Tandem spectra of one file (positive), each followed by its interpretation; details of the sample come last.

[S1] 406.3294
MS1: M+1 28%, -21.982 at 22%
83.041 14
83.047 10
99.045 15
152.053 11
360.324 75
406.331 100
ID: Best ion formula, uncertain: C23H45NNaO3+. RT 1391 s. Collision energy 25.

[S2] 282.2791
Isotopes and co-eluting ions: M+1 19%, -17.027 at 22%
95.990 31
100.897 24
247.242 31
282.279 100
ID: Best ion formula, uncertain: C18H36NO+. RT 1391 s. Collision energy 25.

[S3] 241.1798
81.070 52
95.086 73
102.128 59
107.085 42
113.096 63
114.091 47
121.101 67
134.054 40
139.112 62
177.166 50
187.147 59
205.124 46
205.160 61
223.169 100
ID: Ion formula C14H25O3+; adduct and structure open. The spectrum may be mixed. RT 1392 s. Collision energy 25.

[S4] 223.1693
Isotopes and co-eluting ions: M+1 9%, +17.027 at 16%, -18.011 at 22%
81.071 22 C6H9+
93.070 19 C7H9+
95.086 30 C7H11+
115.914 22
121.066 23 C8H9O+
121.102 32 C9H13+
147.117 25 C11H15+
164.930 100
187.148 32 C14H19+
223.170 79 C14H23O2+ precursor
ID: Ion formula C14H23O2+; adduct and structure open. RT 1393 s. Collision energy 25.

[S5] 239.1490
85.886 14
89.060 100 C4H9O2+
90.978 18
95.086 22 C7H11+
99.080 13 C6H11O+
100.051 14
102.128 82
123.080 17
133.087 19 C6H13O3+
ID: Tentatively pentaethylene glycol, OCCOCCOCCOCCOCCO (C10H22O6, [M+H]+). The spectrum may be mixed. RT 1393 s. Collision energy 25.
Candidates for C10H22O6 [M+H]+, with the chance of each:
66% pentaethylene glycol, OCCOCCOCCOCCOCCO
34% something else

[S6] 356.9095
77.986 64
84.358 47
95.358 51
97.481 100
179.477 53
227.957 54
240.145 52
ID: Reads as inorganic or metal-containing ion. A better scan would help confirm this. RT 1393 s. Collision energy 25.

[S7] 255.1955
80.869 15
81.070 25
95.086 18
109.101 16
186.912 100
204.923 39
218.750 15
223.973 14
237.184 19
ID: Best ion formula, uncertain: C15H27O3+. This ion alone may not settle the call. Some main peaks are unassigned, so the spectrum may be mixed. The spectrum may be mixed. RT 1394 s. Collision energy 25.

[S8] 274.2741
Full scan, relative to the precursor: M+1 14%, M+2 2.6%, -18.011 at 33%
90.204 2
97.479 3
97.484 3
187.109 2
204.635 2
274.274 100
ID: Ion formula C16H36NO2+; adduct and structure open. A better scan would help confirm this. RT 1394 s. Collision energy 25.

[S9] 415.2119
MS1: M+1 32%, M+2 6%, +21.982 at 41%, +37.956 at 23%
97.483 8
119.086 100 C9H11+
158.568 3
214.741 3
231.271 4
372.689 4
ID: Best ion formula, uncertain: C24H31O6+. RT 1396 s. Collision energy 25.
Candidates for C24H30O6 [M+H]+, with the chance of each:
28% Dimethyldibenzylidene sorbitol, Cc1ccc(C2OC3COC(c4ccc(C)c(C)c4)OC3C(C(O)CO)O2)cc1C
7% CCc1ccc(C2OC3COC(c4ccc(CC)cc4)OC3C(C(O)CO)O2)cc1
65% something else

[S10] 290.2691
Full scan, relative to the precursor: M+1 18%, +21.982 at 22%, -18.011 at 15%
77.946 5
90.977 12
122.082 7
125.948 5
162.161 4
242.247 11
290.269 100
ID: Best ion formula, uncertain: C16H36NO3+. A better scan would help confirm this. RT 1397 s. Collision energy 25.

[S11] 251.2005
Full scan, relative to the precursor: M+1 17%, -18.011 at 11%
93.070 24 C7H9+
95.086 28 C7H11+
97.065 22 C6H9O+
107.086 22 C8H11+
113.096 22 C7H13O+
121.101 23 C9H13+
135.117 22 C10H15+
147.117 19 C11H15+
149.133 19 C11H17+
215.179 27
223.977 31
233.190 24
241.987 91
251.201 100 C16H27O2+ precursor
ID: Ion formula C16H27O2+; adduct and structure open. RT 1397 s. Collision energy 25.

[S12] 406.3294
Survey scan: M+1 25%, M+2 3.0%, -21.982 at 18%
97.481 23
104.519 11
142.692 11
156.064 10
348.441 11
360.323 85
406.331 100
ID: Best ion formula, uncertain: C23H45NNaO3+. A better scan would help confirm this. RT 1398 s. Collision energy 25.

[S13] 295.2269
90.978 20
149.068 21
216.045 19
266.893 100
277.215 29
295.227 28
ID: Best ion formula, uncertain: C18H31O3+. A better scan would help confirm this. Some main peaks are unassigned, so the spectrum may be mixed. The spectrum may be mixed. RT 1398 s. Collision energy 25.

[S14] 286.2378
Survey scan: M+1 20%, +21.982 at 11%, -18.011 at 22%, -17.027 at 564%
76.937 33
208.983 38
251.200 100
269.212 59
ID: Best ion formula, uncertain: C16H32NO3+. RT 1399 s. Collision energy 25.

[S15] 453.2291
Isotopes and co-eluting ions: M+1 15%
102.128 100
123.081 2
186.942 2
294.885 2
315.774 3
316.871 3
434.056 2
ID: Small ions: 102.128 C6H16N+. Tentative formulas, best first: C28H29N4O2+, score 0.27. RT 1399 s. Collision energy 25.

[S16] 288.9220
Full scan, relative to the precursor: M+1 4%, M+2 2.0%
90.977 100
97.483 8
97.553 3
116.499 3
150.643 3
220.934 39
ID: Reads as inorganic or metal-containing ion. A better scan would help confirm this. RT 1399 s. Collision energy 25.

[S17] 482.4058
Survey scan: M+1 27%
89.060 76
119.105 38
133.086 83
235.142 38
249.792 41
283.176 100 C12H27O7+
358.176 41
399.002 46
ID: Ion formula C25H56NO7+; adduct and structure open. Likely class: Organooxygen compounds. A better scan would help confirm this. RT 1399 s. Collision energy 25.

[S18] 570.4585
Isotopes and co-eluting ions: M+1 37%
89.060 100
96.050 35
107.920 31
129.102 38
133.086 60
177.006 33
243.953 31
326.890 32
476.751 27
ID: Best ion formula, uncertain: C29H64NO9+. A better scan would help confirm this. RT 1400 s. Collision energy 25.

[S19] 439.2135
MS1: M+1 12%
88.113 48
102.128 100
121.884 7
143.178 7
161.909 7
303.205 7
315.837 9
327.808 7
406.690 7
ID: Small ions: 102.128 C6H16N+, 88.113 C5H14N+. Tentative formulas, best first: C27H27N4O2+, score 0.08. RT 1401 s. Collision energy 25.

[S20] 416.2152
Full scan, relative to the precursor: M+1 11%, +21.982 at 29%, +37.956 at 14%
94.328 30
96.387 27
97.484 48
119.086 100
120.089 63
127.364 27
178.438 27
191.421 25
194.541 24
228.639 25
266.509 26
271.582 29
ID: Best ion formula, uncertain: C24H31O6+. What was isolated is the M+1 isotope of that ion. RT 1401 s. Collision energy 25.

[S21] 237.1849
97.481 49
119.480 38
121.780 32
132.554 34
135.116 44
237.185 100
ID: Ion formula C15H25O2+; adduct and structure open. A better scan would help confirm this. The spectrum may be mixed. RT 1401 s. Collision energy 25.

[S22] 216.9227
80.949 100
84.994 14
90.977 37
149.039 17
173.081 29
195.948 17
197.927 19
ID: Probably not a sample metabolite as such: salt cluster ion, C2H2O4ClNa4+. The spectrum may be mixed. RT 1401 s. Collision energy 25.

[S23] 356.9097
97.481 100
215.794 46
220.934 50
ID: Reads as inorganic or metal-containing ion. A better scan would help confirm this. RT 1402 s. Collision energy 25.

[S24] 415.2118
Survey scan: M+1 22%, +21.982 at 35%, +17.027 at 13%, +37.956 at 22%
97.484 6
103.678 4
111.037 4
119.086 100 C9H11+
134.919 4
143.461 5
260.601 4
ID: Best ion formula, uncertain: C24H31O6+. RT 1402 s. Collision energy 25.
Candidates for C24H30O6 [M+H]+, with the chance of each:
30% Dimethyldibenzylidene sorbitol, Cc1ccc(C2OC3COC(c4ccc(C)c(C)c4)OC3C(C(O)CO)O2)cc1C
4% CCc1ccc(C2OC3COC(c4ccc(CC)cc4)OC3C(C(O)CO)O2)cc1
66% something else

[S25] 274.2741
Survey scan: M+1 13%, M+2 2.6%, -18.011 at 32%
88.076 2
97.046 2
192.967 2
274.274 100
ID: Ion formula C16H36NO2+; adduct and structure open. RT 1403 s. Collision energy 25.

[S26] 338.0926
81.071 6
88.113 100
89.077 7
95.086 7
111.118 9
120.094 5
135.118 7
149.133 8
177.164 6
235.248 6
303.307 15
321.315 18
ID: Small ions: 135.118 C10H15+, 111.118 C8H15+, 95.086 C7H11+, 88.113 C5H14N+, 81.071 C6H9+. The spectrum may be mixed. RT 1404 s. Collision energy 25.

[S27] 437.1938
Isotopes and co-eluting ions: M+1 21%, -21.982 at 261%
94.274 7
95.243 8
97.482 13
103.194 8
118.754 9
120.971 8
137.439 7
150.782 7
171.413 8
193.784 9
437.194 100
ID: Best ion formula, uncertain: C24H30NaO6+. This ion alone may not settle the call. RT 1406 s. Collision energy 25.

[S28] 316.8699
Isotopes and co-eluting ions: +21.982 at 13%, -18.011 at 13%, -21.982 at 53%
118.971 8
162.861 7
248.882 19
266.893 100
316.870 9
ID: Reads as inorganic or metal-containing ion. RT 1406 s. Collision energy 25.

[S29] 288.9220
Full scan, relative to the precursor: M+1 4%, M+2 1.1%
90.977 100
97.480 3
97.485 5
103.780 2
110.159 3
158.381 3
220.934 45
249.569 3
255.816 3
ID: Reads as inorganic or metal-containing ion. A better scan would help confirm this. RT 1407 s. Collision energy 25.

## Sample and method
Organism: Homo sapiens
Instrument: Thermo Q Exactive Orbitrap
This injection: a blank or control run
Material: renal cancer cells
Genotype: control shRNA (shNC)
Extract: methanol-chloroform lipid extraction
Medium: DMEM with 10% fetal bovine serum
Method: positive ion mode
Strain: RCC4
Dataset: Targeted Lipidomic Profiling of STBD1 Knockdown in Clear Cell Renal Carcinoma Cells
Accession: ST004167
